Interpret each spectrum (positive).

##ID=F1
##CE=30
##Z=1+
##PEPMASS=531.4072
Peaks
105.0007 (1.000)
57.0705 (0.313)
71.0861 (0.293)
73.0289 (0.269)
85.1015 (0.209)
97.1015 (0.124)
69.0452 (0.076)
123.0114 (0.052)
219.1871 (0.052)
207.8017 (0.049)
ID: Likely CCCCCCCCCCCCOC(=O)CCSCCC(=O)OCCCCCCC(O)CCCCC or a close isomer (C30H58O5S, [M+H]+). Confidence 0.84. Observed at 1207 s.
Chance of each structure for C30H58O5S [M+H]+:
Didodecyl 3,3'-sulphinylbispropionate, CCCCCCCCCCCCOC(=O)CC[S+]([O-])CCC(=O)OCCCCCCCCCCCC: 0.30
CCCCCCCCCCCCOC(=O)CCSCCC(=O)OCCCCCCC(O)CCCCC: 0.05
CCCCCCCCCCCCOC(=O)CCSCC(O)C(=O)OCCCCCCCCCCCC: 0.04
CC(C)CCCCCCCCCOC(=O)CC[S+]([O-])CCC(=O)OCCCCCCCCCC(C)C (in silico): 0.03
CCCCCCCCCCCCOC(=O)CCSCCC(=O)OCCCCCCCCCCCCO (in silico): 0.03
something else: 0.55

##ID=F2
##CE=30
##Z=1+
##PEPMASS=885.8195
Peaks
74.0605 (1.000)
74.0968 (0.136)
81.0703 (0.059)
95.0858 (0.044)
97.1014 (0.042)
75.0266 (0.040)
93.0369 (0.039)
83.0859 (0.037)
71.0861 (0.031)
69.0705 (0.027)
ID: Low-mass fragments fit 81.0703 C6H9+, 74.0968 C4H12N+, 74.0605 C3H8NO+. Observed at 1208 s.

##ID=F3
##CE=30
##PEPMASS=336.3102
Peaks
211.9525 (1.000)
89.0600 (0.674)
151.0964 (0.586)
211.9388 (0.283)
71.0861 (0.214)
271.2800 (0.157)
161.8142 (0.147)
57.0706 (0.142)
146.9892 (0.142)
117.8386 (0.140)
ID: Tentative composition C18H42NO4+. Much of the strong signal is not assigned to this ion. Observed at 1208 s.

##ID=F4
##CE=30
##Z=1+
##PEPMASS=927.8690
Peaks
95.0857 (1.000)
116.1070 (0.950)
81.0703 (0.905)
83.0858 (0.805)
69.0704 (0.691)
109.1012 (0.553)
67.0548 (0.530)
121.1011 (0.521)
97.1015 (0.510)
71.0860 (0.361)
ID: Low-mass fragments fit 116.1070 C6H14NO+, 95.0857 C7H11+, 81.0703 C6H9+. The spectrum may be mixed. Observed at 1209 s.

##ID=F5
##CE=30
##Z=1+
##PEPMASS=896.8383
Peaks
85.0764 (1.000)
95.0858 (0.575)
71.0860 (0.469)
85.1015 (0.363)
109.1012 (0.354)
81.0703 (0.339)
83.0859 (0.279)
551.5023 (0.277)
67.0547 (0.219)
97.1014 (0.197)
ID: Low-mass fragments fit 95.0858 C7H11+, 85.0764 C4H9N2+, 71.0860 C5H11+. The spectrum may be mixed. Observed at 1209 s.

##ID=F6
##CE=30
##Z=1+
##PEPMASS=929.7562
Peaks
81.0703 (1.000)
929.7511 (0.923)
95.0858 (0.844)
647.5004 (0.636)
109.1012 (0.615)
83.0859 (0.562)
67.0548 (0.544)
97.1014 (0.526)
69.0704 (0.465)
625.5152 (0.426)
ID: Low-mass fragments fit 109.1012 C8H13+, 95.0858 C7H11+, 81.0703 C6H9+. Observed at 1209 s.

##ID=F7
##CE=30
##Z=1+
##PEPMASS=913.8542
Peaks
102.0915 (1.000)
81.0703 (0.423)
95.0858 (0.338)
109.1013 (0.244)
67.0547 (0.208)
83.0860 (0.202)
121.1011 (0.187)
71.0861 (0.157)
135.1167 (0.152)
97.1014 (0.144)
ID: Low-mass fragments fit 102.0915 C5H12NO+, 95.0858 C7H11+, 81.0703 C6H9+. The spectrum may be mixed. Observed at 1209 s.

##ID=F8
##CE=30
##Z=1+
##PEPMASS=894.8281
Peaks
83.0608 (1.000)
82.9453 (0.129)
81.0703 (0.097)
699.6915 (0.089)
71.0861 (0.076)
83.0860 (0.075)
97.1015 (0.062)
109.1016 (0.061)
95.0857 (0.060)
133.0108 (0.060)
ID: Low-mass fragments fit 83.0608 C4H7N2+, 81.0703 C6H9+, 71.0861 C5H11+. Observed at 1209 s.

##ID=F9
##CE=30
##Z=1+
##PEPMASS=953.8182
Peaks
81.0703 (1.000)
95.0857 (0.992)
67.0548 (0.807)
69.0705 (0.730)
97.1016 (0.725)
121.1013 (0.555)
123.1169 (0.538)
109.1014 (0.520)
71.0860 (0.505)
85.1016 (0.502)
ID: Low-mass fragments fit 97.1016 C7H13+, 95.0857 C7H11+, 81.0703 C6H9+. Observed at 1210 s.

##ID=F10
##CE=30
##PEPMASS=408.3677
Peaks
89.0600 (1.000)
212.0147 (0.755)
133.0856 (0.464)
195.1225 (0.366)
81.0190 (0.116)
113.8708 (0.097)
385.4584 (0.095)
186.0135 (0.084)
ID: Tentatively 2-[2-[2-(2-tetradecoxyethoxy)ethoxy]ethoxy]ethanol, CCCCCCCCCCCCCCOCCOCCOCCOCCO or a related isomer (C22H46O5, [M+NH4]+). Confidence 0.51. Observed at 1210 s.
Chance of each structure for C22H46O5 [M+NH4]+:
2-[2-[2-(2-tetradecoxyethoxy)ethoxy]ethoxy]ethanol, CCCCCCCCCCCCCCOCCOCCOCCOCCO: 0.35
something else: 0.65

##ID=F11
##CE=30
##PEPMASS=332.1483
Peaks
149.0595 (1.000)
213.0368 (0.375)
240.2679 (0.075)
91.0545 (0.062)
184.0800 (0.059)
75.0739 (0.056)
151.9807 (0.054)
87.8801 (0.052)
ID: Tentative composition C18H22NO5+. This scan alone may not settle the call. Confidence 0.77. Observed at 1210 s.

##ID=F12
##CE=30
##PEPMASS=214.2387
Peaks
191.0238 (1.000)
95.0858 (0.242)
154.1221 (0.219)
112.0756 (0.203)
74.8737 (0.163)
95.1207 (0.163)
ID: Not annotated. Observed at 1210 s.

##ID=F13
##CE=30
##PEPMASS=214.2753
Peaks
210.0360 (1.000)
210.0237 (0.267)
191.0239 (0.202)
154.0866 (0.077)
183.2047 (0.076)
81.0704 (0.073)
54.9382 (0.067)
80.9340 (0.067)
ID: Unknown. Observed at 1211 s.

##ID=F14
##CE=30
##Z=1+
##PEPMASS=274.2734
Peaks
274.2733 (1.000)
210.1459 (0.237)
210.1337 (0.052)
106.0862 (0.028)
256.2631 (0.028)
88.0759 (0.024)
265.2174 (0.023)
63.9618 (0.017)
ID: Losses from the precursor: H2O to 256.2631. Tentative composition C16H36NO2+. Observed at 1211 s.

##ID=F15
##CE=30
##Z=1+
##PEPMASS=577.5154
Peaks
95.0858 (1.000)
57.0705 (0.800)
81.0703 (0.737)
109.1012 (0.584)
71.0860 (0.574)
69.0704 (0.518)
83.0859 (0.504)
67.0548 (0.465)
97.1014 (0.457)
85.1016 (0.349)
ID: Low-mass fragments fit 109.1012 C8H13+, 95.0858 C7H11+, 81.0703 C6H9+. Observed at 1211 s.

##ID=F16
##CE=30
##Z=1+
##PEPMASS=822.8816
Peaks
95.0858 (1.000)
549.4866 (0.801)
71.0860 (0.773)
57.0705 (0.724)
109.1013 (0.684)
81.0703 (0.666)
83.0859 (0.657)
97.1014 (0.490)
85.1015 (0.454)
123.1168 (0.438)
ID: Low-mass fragments fit 109.1013 C8H13+, 95.0858 C7H11+, 71.0860 C5H11+. The spectrum may be mixed. Observed at 1212 s.

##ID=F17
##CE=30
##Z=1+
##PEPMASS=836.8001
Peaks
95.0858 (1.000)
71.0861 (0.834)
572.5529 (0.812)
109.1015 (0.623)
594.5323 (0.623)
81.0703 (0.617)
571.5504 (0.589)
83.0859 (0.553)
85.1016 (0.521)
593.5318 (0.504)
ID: Low-mass fragments fit 109.1015 C8H13+, 95.0858 C7H11+, 71.0861 C5H11+. The spectrum may be mixed. Observed at 1212 s.

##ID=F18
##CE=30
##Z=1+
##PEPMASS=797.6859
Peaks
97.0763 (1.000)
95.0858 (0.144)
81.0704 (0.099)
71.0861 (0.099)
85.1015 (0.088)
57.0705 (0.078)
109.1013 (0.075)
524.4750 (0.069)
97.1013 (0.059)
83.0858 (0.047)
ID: Low-mass fragments fit 97.0763 C5H9N2+, 95.0858 C7H11+, 81.0704 C6H9+. Observed at 1212 s.

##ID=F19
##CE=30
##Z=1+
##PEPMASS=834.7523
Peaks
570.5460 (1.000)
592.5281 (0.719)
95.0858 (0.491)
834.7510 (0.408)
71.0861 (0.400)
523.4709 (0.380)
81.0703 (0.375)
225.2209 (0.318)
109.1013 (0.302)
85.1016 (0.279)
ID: Tentative composition C52H100NO6+. Confidence 0.58. Observed at 1212 s.

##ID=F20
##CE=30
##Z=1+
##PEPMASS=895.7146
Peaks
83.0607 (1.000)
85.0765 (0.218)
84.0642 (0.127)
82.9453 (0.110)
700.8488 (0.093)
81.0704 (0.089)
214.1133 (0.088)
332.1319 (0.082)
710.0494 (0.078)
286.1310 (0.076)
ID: Low-mass fragments fit 85.0765 C4H9N2+, 83.0607 C4H7N2+, 81.0704 C6H9+. Observed at 1213 s.

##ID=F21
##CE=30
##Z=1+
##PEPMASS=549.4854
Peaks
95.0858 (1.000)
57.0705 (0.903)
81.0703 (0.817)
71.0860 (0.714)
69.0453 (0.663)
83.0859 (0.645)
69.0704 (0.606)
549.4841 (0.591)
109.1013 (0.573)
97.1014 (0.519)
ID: Low-mass fragments fit 95.0858 C7H11+, 81.0703 C6H9+, 71.0860 C5H11+. Observed at 1213 s.

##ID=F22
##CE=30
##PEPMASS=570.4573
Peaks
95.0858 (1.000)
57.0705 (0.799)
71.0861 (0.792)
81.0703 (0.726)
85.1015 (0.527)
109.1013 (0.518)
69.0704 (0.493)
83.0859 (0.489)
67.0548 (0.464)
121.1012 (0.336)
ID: Low-mass fragments fit 95.0858 C7H11+, 81.0703 C6H9+, 71.0861 C5H11+. The spectrum may be mixed. Observed at 1214 s.

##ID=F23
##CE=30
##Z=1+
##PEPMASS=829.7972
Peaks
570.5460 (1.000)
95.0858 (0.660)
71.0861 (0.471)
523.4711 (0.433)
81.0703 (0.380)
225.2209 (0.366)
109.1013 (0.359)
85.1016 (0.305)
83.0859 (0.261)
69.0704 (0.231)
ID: Low-mass fragments fit 95.0858 C7H11+, 81.0703 C6H9+, 71.0861 C5H11+. Observed at 1214 s.

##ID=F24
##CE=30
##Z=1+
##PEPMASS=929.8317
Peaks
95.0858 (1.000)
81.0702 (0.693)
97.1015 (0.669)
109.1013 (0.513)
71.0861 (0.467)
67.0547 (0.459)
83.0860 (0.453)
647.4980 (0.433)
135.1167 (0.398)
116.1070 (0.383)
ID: Low-mass fragments fit 97.1015 C7H13+, 95.0858 C7H11+, 81.0702 C6H9+. The spectrum may be mixed. Observed at 1214 s.

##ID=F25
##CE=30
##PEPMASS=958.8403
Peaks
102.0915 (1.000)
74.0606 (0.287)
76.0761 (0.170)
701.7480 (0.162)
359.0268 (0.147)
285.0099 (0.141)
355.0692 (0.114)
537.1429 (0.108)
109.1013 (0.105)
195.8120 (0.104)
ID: Low-mass fragments fit 102.0915 C5H12NO+, 76.0761 C3H10NO+, 74.0606 C3H8NO+. Observed at 1214 s.

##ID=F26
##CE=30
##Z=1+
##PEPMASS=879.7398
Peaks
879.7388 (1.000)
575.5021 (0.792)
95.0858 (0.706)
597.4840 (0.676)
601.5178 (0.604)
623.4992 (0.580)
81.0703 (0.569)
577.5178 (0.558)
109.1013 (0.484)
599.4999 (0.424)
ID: C55H100NaO6+; most likely C55H100O6 as [M+Na]+. No structure assigned. Confidence 0.89. Observed at 1216 s.

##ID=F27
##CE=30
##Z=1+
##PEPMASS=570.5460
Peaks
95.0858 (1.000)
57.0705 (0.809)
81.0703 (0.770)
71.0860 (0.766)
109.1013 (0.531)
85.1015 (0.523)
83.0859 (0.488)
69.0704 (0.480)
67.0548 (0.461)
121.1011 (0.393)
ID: Low-mass fragments fit 95.0858 C7H11+, 81.0703 C6H9+, 71.0860 C5H11+. Observed at 1216 s.

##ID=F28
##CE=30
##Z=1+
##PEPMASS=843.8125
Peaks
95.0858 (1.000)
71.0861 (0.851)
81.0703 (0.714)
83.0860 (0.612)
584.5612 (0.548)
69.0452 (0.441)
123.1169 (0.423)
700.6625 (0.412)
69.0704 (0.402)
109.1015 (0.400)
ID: Low-mass fragments fit 95.0858 C7H11+, 81.0703 C6H9+, 71.0861 C5H11+. Observed at 1217 s.

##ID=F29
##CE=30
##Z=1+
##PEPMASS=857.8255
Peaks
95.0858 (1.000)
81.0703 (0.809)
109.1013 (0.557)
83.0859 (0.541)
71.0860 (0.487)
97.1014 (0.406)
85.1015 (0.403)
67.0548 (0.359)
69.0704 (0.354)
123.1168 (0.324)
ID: Low-mass fragments fit 109.1013 C8H13+, 95.0858 C7H11+, 81.0703 C6H9+. Observed at 1217 s.

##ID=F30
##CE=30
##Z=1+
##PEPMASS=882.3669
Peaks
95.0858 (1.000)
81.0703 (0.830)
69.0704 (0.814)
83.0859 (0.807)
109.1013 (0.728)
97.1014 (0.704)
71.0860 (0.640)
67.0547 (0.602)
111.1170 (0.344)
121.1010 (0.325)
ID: Low-mass fragments fit 95.0858 C7H11+, 81.0703 C6H9+, 69.0704 C5H9+. Observed at 1217 s.

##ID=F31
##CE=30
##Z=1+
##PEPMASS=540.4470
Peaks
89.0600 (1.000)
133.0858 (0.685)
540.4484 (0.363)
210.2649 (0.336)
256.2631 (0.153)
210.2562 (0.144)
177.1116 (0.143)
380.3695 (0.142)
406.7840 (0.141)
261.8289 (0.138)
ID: C28H62NO8+; most likely C28H58O8 as [M+NH4]+. No structure assigned. Confidence 0.74. Observed at 1217 s.
Chance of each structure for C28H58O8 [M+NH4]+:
CCCCCCCCCCCCCCOCCOCCOCCOCCOCCOCCOCCO: 0.38
something else: 0.62

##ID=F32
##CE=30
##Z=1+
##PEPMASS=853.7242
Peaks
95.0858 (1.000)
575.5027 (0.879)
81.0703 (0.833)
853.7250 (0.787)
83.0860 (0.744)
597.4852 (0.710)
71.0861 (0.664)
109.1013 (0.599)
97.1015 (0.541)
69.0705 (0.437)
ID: Tentative composition C53H98NaO6+. Observed at 1218 s.

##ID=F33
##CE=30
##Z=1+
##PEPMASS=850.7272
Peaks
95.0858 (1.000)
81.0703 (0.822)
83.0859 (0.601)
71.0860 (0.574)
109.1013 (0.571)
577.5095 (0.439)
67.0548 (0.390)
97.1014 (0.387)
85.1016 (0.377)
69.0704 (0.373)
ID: Low-mass fragments fit 95.0858 C7H11+, 83.0859 C6H11+, 81.0703 C6H9+. The spectrum may be mixed. Observed at 1218 s.

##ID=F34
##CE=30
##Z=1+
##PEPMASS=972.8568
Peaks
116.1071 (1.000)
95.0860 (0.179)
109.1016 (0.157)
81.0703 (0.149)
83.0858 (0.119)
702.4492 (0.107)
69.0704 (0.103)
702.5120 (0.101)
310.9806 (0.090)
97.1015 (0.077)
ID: Low-mass fragments fit 116.1071 C6H14NO+, 109.1016 C8H13+, 95.0860 C7H11+. Observed at 1219 s.

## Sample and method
MS platform: Thermo Q Exactive HF-X Orbitrap
Study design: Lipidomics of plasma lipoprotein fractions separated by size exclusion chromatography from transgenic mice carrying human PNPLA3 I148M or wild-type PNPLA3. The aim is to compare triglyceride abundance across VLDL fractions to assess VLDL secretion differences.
Run type: pooled QC
Method: reversed phase C30, polarity switching
Sample: sec fraction: QC Pool; sample source: Plasma VLDL Fraction; chromatography: Reversed phase; Thermo Accucore C30 (150 x 2.1 mm, 2.6 µm)
Project: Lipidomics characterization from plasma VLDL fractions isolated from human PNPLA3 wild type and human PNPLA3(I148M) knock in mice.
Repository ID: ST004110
